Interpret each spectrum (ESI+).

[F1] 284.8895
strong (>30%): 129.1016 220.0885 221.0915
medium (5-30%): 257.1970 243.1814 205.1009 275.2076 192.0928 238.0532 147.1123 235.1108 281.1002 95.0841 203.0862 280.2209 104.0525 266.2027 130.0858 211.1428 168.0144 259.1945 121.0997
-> Unknown. RT 398 s.

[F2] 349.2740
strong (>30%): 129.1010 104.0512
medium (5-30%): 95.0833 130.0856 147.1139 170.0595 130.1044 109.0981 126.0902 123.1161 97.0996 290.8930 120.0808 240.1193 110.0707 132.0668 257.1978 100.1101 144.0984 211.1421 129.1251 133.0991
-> By mass alone: 100.1101 C6H14N+, 97.0996 C7H13+. RT 394 s.

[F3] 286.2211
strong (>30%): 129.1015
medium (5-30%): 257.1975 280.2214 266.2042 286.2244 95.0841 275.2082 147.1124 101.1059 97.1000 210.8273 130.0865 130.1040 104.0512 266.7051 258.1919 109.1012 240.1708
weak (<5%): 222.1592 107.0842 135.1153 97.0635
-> By mass alone: 109.1012 C8H13+, 101.1059 C5H13N2+, 97.1000 C7H13+. RT 387 s.

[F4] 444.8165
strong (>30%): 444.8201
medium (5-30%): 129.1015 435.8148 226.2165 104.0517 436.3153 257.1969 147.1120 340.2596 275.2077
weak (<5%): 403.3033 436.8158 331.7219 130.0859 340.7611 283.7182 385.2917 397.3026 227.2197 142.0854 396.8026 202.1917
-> No confident match or formula. RT 388 s.

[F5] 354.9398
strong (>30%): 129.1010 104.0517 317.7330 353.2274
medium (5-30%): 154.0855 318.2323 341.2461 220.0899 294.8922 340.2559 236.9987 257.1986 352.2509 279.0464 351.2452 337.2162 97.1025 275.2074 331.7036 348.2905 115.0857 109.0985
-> By mass alone: 115.0857 C5H11N2O+, 97.1025 C7H13+. RT 417 s.

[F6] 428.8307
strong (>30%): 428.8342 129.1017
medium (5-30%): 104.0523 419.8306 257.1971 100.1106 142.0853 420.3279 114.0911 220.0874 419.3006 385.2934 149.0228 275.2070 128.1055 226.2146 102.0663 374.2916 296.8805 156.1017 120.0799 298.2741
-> By mass alone: 100.1106 C6H14N+. RT 389 s.

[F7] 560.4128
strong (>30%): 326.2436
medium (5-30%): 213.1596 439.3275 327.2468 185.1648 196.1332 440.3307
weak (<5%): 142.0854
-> Tentatively CNC(C(=O)NC(C(=O)N(C)C(C(=O)N(C)C(C(=O)NCCc1ccccc1)C(C)C)C(C)C)C(C)C)C(C)C or a related isomer (C31H53N5O4, [M+H]+). Class: Carboxylic acids and derivatives. (p = 0.55). RT 440 s.
Peak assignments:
- 185.1648 C10H21N2O+
- 196.1332 C11H18NO2+
- 213.1596 C11H21N2O2+
Possible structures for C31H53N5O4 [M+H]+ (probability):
- CNC(C(=O)NC(C(=O)N(C)C(C(=O)N(C)C(C(=O)NCCc1ccccc1)C(C)C)C(C)C)C(C)C)C(C)C (0.55)
- CC(C)C(N)C(=O)N(C)C(C(=O)N(C)C(C(=O)N(C)C(C(=O)NCCc1ccccc1)C(C)C)C(C)C)C(C)C (in silico) (0.04)
- not listed (0.41)

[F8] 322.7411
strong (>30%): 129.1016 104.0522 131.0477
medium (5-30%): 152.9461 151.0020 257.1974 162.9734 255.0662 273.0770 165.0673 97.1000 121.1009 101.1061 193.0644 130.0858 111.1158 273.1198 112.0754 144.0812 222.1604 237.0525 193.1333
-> By mass alone: 111.1158 C8H15+, 101.1061 C5H13N2+, 97.1000 C7H13+. RT 399 s.

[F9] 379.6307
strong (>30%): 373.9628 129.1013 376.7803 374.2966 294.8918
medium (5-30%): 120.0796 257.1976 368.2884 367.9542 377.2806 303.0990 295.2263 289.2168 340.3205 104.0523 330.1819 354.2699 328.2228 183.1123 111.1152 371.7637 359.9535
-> By mass alone: 111.1152 C8H15+. RT 413 s.

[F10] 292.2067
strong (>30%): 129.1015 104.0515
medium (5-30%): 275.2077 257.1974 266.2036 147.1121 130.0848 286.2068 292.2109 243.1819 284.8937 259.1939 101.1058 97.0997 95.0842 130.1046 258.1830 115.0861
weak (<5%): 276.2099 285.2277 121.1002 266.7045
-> By mass alone: 115.0861 C5H11N2O+, 101.1058 C5H13N2+, 97.0997 C7H13+. RT 393 s.

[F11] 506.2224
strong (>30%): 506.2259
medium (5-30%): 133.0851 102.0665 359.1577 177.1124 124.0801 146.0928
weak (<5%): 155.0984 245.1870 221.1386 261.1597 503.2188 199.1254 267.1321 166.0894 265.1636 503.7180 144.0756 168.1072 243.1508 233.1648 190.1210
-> C26H33N3NaO6+; most likely C26H33N3O6 as [M+Na]+. No structure assigned. This ion alone may not settle the call. (p = 0.87). RT 432 s.
Peak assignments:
- 102.0665 C3H8N3O+
- 144.0756 C5H10N3O2+
- 233.1648 C14H21N2O+

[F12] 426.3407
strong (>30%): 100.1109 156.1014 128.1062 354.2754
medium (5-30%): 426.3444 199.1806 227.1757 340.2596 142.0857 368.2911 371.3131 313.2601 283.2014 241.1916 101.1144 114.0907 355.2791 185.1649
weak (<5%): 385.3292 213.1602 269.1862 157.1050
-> By mass alone: 100.1109 C6H14N+. RT 408 s.

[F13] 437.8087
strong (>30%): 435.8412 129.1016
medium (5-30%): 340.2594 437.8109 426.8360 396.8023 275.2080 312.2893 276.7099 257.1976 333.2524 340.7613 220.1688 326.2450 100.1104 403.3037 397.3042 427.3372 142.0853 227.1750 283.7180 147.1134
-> By mass alone: 100.1104 C6H14N+. RT 394 s.

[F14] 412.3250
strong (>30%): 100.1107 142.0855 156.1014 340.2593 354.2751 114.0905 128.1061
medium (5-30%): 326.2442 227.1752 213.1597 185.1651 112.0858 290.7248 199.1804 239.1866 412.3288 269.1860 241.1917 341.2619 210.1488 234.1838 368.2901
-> By mass alone: 100.1107 C6H14N+. RT 387 s.

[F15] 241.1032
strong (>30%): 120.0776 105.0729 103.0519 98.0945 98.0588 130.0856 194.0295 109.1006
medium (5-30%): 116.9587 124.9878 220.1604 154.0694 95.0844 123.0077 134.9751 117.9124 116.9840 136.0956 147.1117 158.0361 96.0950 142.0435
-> By mass alone: 136.0956 C5H14NO3+, 98.0945 C6H12N+. RT 453 s.

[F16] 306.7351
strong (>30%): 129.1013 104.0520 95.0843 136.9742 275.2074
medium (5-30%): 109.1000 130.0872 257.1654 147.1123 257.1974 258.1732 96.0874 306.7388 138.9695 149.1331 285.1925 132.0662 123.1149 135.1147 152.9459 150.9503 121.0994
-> No confident match or formula. RT 438 s.

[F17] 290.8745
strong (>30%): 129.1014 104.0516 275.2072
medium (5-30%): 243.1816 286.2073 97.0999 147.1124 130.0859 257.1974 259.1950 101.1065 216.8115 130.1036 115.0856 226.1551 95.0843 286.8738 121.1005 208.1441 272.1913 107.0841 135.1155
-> Unassigned. RT 390 s.

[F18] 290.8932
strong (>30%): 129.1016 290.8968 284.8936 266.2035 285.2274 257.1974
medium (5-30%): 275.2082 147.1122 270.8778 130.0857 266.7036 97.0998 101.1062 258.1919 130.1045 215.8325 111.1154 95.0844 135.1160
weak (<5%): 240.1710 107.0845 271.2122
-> No confident match or formula. RT 397 s.

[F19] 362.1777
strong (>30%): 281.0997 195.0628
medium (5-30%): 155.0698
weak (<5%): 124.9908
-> [M+NH4]+ of C16H24O8; best candidate, uncertain: CC1CC(=O)OC(C)CC(=O)OC(C)CC(=O)OC(C)CC(=O)O1. This ion alone may not settle the call. (p = 0.64). RT 454 s.
Peak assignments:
- 155.0698 C8H11O3+
- 195.0628 C10H11O4+
- 281.0997 C14H17O6+

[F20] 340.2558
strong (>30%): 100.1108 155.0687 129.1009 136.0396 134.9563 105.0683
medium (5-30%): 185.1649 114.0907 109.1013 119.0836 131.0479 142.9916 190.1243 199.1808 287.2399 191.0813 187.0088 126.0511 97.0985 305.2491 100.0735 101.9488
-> Tentative composition C18H34N3O3+. May be an in-source fragment. (p = 0.82). RT 457 s.
Peak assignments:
- 100.0735 C5H10NO+
- 100.1108 C6H14N+
- 105.0683 C8H9+
- 109.1013 C8H13+
- 114.0907 C6H12NO+
- 119.0836 C9H11+
- 129.1009 C6H13N2O+
- 131.0479 C9H7O+
- 136.0396 C7H6NO2+
- 155.0687 C8H11O3+
- 185.1649 C10H21N2O+
- 199.1808 C11H23N2O+

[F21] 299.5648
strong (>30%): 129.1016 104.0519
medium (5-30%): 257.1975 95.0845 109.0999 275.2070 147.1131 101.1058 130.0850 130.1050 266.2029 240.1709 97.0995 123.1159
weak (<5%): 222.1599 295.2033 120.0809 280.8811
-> By mass alone: 97.0995 C7H13+. RT 416 s.

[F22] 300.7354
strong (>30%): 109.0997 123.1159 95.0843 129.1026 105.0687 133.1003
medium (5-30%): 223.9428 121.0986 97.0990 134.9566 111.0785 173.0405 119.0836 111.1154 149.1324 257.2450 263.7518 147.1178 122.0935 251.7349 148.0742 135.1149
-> By mass alone: 97.0990 C7H13+. RT 455 s.

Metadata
Species: Photorhabdus or Xenorhabdus
MS platform: impact
Study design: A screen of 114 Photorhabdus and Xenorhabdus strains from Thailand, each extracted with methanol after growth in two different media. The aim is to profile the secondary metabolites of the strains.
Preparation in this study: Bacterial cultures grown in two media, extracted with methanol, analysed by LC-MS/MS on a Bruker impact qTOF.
Material: bacterial culture extract
Extract: methanol
Method: Bruker impact qTOF LC-MS/MS
Study: PhotoXeno Thai screen
Tags: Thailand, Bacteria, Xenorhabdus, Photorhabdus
